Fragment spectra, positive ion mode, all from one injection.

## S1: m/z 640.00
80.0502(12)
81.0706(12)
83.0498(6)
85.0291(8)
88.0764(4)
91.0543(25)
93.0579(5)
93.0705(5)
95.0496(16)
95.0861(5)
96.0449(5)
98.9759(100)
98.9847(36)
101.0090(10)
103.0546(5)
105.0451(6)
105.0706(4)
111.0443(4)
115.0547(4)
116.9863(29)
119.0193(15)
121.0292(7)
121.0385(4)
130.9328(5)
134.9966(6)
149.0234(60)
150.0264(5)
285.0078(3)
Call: Likely inorganic or metal-containing ion. This scan alone may not settle the call. RT 352 s.

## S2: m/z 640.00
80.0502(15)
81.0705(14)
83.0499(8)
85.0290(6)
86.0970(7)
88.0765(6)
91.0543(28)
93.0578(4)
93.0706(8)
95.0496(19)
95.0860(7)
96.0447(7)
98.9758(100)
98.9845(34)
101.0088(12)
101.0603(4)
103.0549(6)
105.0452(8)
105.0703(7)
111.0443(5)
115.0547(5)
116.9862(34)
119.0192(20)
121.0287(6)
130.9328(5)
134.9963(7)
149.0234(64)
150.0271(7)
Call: Likely inorganic or metal-containing ion. This scan alone may not settle the call. RT 353 s.

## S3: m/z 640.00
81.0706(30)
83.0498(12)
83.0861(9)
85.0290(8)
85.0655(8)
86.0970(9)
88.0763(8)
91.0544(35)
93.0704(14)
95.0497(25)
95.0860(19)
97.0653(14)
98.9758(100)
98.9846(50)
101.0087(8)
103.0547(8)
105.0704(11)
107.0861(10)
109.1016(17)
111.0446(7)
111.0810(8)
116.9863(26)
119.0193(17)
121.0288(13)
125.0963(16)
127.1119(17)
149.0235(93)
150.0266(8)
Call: Likely inorganic or metal-containing ion. This scan alone may not settle the call. RT 355 s.

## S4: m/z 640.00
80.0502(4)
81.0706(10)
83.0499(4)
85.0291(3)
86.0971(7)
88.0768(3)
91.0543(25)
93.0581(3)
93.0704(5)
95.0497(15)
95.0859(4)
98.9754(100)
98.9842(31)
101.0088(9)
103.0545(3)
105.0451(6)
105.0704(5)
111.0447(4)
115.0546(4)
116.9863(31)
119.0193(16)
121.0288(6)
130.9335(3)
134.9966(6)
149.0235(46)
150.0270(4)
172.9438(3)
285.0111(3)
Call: Likely inorganic or metal-containing ion. This scan alone may not settle the call. RT 357 s.

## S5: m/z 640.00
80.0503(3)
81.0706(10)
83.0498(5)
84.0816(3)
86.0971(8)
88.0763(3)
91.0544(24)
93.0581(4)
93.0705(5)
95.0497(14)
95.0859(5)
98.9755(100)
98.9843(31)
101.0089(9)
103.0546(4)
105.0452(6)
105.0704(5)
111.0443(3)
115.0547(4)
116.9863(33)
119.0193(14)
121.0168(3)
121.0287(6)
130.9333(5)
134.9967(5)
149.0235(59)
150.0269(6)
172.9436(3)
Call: Likely inorganic or metal-containing ion. This scan alone may not settle the call. RT 357 s.

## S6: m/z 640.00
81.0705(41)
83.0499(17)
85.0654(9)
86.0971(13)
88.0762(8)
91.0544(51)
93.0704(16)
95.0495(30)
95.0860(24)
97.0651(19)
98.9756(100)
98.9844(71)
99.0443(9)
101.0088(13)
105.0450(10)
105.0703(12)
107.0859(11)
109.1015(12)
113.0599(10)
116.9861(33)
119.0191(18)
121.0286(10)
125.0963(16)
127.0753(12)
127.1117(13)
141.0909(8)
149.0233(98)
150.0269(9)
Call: Likely inorganic or metal-containing ion. This scan alone may not settle the call. RT 355 s.

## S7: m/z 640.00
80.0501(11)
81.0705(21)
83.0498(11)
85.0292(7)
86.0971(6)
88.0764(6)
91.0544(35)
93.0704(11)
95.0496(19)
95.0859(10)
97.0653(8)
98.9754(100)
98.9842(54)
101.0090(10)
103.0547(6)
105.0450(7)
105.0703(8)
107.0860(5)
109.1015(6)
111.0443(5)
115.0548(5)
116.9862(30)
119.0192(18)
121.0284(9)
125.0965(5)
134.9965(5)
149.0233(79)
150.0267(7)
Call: Likely inorganic or metal-containing ion. This scan alone may not settle the call. RT 354 s.

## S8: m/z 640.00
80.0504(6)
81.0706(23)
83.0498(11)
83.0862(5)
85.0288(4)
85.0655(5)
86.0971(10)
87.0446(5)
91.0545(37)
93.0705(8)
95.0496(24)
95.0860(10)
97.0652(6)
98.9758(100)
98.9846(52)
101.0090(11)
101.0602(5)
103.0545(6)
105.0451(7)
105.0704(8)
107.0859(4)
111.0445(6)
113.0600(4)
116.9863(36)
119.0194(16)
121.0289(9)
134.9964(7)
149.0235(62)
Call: Likely inorganic or metal-containing ion. This scan alone may not settle the call. RT 355 s.

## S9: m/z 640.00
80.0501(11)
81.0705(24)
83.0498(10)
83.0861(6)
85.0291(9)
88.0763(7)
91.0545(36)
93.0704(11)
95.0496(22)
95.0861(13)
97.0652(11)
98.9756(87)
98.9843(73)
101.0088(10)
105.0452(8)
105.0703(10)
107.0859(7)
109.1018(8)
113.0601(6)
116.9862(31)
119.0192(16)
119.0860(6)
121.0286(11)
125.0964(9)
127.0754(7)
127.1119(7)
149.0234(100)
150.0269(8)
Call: Likely inorganic or metal-containing ion. This scan alone may not settle the call. RT 353 s.

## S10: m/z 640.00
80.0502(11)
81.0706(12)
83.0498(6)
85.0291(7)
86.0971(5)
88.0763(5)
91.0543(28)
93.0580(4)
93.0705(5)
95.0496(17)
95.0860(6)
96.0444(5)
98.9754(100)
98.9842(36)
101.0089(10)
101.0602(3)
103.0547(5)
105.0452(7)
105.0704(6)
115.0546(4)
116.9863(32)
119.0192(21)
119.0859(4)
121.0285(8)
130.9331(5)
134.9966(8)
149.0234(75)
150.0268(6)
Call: Likely inorganic or metal-containing ion. This scan alone may not settle the call. RT 353 s.

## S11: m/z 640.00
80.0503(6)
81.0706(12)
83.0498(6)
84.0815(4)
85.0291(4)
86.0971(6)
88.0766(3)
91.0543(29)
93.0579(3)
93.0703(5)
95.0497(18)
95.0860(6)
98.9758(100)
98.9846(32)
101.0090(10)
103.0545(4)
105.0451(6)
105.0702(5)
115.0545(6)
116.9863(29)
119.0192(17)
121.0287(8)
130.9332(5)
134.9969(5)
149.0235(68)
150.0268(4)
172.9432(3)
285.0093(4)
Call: Likely inorganic or metal-containing ion. This scan alone may not settle the call. RT 356 s.

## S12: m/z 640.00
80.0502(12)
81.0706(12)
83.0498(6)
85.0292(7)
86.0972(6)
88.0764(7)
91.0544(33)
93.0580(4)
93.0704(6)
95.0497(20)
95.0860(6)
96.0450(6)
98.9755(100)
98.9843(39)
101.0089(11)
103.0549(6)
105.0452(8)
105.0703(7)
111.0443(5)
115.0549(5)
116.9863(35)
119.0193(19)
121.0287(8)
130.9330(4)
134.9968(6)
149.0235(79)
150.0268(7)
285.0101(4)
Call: Likely inorganic or metal-containing ion. This scan alone may not settle the call. RT 354 s.

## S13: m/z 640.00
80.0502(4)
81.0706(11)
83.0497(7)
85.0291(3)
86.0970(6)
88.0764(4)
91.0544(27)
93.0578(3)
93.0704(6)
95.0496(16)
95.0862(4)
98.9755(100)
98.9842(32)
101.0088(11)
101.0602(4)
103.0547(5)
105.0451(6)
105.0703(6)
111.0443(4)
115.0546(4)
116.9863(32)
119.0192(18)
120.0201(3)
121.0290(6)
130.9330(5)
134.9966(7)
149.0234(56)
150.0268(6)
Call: Likely inorganic or metal-containing ion. This scan alone may not settle the call. RT 356 s.

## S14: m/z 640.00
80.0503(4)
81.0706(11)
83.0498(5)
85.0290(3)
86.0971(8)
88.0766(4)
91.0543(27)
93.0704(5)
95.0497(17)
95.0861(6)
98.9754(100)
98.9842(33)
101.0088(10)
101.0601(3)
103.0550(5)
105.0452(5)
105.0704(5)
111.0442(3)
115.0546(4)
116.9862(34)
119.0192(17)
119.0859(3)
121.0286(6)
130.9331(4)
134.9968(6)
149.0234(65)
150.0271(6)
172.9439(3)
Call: Likely inorganic or metal-containing ion. This scan alone may not settle the call. RT 358 s.

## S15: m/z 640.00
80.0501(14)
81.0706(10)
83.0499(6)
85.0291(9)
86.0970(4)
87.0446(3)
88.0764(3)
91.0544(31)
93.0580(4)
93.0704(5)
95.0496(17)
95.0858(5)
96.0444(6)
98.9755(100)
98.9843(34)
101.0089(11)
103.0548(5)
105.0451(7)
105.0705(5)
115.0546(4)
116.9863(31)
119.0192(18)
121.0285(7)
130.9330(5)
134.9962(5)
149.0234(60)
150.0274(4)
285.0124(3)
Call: Likely inorganic or metal-containing ion. This scan alone may not settle the call. RT 352 s.

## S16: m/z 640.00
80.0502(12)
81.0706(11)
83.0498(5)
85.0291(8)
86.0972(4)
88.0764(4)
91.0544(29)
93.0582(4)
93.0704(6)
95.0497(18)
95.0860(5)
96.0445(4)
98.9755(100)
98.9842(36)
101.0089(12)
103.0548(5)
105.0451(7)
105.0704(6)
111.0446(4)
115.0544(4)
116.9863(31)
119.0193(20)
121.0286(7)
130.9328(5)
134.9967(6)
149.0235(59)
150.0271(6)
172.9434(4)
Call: Likely inorganic or metal-containing ion. This scan alone may not settle the call. RT 352 s.

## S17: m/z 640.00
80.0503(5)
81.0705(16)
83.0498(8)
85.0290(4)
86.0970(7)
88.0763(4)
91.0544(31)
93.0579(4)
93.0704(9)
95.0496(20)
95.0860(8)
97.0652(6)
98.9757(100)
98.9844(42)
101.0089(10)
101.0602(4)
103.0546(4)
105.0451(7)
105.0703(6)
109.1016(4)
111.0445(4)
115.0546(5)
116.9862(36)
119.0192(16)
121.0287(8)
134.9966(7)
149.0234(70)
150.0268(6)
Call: Likely inorganic or metal-containing ion. This scan alone may not settle the call. RT 356 s.

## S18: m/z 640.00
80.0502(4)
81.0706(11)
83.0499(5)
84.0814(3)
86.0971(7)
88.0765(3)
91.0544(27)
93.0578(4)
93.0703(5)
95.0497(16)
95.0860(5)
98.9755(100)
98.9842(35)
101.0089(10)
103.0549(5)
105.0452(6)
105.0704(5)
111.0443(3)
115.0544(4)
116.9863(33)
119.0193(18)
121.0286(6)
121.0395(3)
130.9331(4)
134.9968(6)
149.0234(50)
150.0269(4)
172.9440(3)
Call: Likely inorganic or metal-containing ion. This scan alone may not settle the call. RT 357 s.

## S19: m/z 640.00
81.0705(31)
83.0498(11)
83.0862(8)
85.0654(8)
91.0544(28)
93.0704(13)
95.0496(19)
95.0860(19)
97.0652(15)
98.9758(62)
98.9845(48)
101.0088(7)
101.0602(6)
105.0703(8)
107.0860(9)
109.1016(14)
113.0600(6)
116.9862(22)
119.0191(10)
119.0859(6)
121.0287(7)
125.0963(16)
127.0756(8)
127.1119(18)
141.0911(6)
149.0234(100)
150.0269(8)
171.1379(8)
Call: Likely inorganic or metal-containing ion. This scan alone may not settle the call. RT 354 s.

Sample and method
Species: Ovis aries
Mass spectrometer: SYNAPT G2 HDMS (Waters)
Study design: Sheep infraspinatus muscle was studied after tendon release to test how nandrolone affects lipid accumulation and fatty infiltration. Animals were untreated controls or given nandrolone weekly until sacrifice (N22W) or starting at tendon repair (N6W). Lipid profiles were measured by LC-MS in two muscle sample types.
Run details: method: nanoUPLC reverse phase, positive ESI, Synapt G2 HDMS; material: infraspinatus muscle; treatment: nandrolone weekly starting at tendon repair (6 weeks)
Data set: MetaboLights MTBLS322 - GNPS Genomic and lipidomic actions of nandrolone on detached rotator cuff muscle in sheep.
Tags: Ovis aries
MassIVE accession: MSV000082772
